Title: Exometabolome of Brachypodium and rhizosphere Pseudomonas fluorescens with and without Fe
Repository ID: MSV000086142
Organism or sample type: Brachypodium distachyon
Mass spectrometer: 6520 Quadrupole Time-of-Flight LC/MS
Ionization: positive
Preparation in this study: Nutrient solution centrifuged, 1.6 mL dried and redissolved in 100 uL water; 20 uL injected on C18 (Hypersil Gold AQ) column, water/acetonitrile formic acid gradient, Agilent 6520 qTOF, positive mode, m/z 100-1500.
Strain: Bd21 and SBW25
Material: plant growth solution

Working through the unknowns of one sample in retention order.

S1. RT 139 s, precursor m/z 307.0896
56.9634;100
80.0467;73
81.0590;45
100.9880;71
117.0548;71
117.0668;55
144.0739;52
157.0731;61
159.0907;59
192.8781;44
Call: No annotation.

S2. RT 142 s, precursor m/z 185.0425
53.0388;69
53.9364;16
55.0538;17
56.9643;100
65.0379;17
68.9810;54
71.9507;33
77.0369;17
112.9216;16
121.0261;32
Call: Mass differences fit CH2O2 + H2O to 121.0261. Small ions: 65.0379 C5H5+, 55.0538 C4H7+, 53.0388 C4H5+.

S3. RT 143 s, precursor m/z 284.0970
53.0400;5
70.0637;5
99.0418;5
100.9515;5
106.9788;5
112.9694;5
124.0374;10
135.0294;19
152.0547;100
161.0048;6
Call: Likely formula C10H13N5O5 ([M+H]+, ion C10H14N5O5+).
Peak formulas, by exact mass: 70.0637: C4H8N+; 124.0374: C6H6NO2+; 135.0294: C5H3N4O+

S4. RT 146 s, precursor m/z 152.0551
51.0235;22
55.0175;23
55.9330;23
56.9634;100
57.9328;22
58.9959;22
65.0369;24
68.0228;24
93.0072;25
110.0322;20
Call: Ion formula probably C5H6N5O+. Some main peaks are unassigned, so the spectrum may be mixed.

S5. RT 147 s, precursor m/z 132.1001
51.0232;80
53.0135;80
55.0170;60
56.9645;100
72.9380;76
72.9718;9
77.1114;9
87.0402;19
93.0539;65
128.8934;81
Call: Ion formula probably C6H14NO2+. Another ion of the same compound would help confirm this. Some main peaks are unassigned, so the spectrum may be mixed.

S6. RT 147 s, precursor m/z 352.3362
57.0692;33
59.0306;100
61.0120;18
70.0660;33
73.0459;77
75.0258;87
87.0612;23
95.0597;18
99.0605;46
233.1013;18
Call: Small ions: 95.0597 C5H7N2+, 57.0692 C4H9+.

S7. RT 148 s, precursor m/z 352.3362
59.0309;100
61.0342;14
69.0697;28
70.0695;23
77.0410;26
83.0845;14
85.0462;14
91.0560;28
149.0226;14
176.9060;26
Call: Small ions: 83.0845 C6H11+, 69.0697 C5H9+.

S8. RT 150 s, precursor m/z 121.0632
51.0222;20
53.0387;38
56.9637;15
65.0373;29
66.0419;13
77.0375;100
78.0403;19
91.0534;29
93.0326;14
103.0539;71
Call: Ion formula probably C8H9O+. A better scan would help confirm this.
Peak formulas, by exact mass: 51.0222: C4H3+; 53.0387: C4H5+; 65.0373: C5H5+; 77.0375: C6H5+; 91.0534: C7H7+; 93.0326: C6H5O+; 103.0539: C8H7+

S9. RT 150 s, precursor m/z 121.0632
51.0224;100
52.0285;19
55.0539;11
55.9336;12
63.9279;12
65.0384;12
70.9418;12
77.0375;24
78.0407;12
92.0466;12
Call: Ion formula probably C8H9O+.
Peak formulas, by exact mass: 51.0224: C4H3+; 55.0539: C4H7+; 65.0384: C5H5+; 77.0375: C6H5+

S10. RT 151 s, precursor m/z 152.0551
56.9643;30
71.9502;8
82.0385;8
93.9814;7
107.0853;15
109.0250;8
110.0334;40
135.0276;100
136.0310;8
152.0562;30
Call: Composition C5H6N5O+; not identified further. A better scan would help confirm this.

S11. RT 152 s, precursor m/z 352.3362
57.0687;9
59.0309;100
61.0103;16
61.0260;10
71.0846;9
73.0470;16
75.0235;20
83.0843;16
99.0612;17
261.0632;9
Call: Small ions: 83.0843 C6H11+, 71.0846 C5H11+, 57.0687 C4H9+.

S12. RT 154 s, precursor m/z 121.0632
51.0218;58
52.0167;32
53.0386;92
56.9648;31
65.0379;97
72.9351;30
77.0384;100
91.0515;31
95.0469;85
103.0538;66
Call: Ion formula probably C8H9O+. A better scan would help confirm this.
Peak formulas, by exact mass: 51.0218: C4H3+; 53.0386: C4H5+; 65.0379: C5H5+; 77.0384: C6H5+; 103.0538: C8H7+

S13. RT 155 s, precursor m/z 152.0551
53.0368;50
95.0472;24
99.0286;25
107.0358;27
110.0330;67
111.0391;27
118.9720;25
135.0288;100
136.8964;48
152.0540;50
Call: Composition C5H6N5O+; not identified further.

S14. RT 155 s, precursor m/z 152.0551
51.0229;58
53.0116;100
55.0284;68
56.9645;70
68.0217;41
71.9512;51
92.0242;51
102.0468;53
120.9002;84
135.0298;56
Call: Composition C5H6N5O+; not identified further. Some main peaks are unassigned, so the spectrum may be mixed.

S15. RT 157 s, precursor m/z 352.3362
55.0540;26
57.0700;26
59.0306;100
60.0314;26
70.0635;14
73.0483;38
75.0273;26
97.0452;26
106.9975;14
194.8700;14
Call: Small ions: 70.0635 C4H8N+, 57.0700 C4H9+, 55.0540 C4H7+.

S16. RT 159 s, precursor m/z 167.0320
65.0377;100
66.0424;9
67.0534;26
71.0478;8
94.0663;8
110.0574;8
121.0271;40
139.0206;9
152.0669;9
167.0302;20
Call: Likely formula C8H6O4 ([M+H]+, ion C8H7O4+).
Peak formulas, by exact mass: 65.0377: C5H5+; 67.0534: C5H7+; 121.0271: C7H5O2+

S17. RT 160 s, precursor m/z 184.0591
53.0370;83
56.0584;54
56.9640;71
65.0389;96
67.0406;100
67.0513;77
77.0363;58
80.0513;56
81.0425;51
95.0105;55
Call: Ion formula probably C8H10NO4+. A better scan would help confirm this. Some main peaks are unassigned, so the spectrum may be mixed.

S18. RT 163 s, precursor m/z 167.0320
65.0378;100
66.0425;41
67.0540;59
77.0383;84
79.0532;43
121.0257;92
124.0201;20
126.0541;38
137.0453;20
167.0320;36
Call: Likely formula C8H6O4 ([M+H]+, ion C8H7O4+).

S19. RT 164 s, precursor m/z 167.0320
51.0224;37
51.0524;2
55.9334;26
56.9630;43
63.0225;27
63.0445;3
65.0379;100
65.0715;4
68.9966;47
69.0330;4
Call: Ion formula probably C8H7O4+. A better scan would help confirm this.
Peak formulas, by exact mass: 51.0224: C4H3+; 63.0225: C5H3+; 65.0379: C5H5+; 68.9966: C3HO2+

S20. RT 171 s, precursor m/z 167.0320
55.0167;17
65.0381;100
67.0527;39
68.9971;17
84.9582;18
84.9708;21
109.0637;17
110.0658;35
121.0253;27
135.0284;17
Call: Likely formula C8H6O4 ([M+H]+, ion C8H7O4+).

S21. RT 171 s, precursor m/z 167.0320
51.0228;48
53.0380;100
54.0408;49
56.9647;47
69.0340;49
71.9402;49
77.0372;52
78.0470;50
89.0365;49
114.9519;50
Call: Likely formula C8H6O4 ([M+H]+, ion C8H7O4+). A better scan would help confirm this.
Peak formulas, by exact mass: 51.0228: C4H3+; 53.0380: C4H5+; 69.0340: C4H5O+; 77.0372: C6H5+

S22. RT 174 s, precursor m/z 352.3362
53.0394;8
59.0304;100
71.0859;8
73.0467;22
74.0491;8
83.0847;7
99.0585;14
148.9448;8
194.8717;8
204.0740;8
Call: Small ions: 83.0847 C6H11+, 71.0859 C5H11+.

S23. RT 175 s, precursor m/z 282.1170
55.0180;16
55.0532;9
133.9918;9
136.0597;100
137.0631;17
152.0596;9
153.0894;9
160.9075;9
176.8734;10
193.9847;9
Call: Likely formula C11H15N5O4 ([M+H]+, ion C11H16N5O4+).
Peak formulas, by exact mass: 55.0180: C3H3O+; 55.0532: C4H7+

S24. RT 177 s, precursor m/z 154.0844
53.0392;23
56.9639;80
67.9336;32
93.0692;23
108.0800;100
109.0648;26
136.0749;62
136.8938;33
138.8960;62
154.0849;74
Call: Composition C8H12NO2+; not identified further. Some main peaks are unassigned, so the spectrum may be mixed.

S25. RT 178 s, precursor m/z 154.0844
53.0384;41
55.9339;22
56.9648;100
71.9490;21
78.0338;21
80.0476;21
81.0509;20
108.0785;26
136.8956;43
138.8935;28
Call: Ion formula probably C8H12NO2+. A better scan would help confirm this. Some main peaks are unassigned, so the spectrum may be mixed.

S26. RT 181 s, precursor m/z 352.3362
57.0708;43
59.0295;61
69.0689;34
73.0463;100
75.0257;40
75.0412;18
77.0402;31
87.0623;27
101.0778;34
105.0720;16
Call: Small ions: 69.0689 C5H9+.

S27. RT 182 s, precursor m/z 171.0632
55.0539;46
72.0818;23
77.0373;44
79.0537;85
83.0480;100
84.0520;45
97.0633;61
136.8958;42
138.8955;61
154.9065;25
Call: Ion formula probably C8H11O4+. Some main peaks are unassigned, so the spectrum may be mixed.

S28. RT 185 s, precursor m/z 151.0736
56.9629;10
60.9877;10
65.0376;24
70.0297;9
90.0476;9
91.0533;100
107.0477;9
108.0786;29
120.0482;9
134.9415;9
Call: Ion formula probably C9H11O2+.
Peak formulas, by exact mass: 65.0376: C5H5+; 91.0533: C7H7+; 107.0477: C7H7O+

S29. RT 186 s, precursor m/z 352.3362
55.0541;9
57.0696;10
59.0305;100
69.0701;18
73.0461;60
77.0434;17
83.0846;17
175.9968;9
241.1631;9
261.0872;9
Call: Small ions: 83.0846 C6H11+, 69.0701 C5H9+, 57.0696 C4H9+, 55.0541 C4H7+.

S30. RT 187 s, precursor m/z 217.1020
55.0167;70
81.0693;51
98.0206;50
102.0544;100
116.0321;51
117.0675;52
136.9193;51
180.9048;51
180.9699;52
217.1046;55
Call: Small ions: 81.0693 C6H9+.

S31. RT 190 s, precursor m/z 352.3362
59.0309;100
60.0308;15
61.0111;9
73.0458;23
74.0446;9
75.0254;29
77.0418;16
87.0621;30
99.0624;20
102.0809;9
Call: No annotation.

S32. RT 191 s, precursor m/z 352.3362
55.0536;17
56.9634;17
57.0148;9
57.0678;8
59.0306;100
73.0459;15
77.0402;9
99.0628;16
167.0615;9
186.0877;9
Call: Small ions: 55.0536 C4H7+.

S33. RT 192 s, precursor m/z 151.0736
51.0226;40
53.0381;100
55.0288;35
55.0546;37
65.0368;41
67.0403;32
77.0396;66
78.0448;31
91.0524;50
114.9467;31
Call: Likely formula C9H10O2 ([M+H]+, ion C9H11O2+).

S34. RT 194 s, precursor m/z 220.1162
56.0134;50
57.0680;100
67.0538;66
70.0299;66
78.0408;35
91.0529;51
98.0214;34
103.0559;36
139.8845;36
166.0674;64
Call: Likely formula C9H17NO5 ([M+H]+, ion C9H18NO5+). Some main peaks are unassigned, so the spectrum may be mixed.
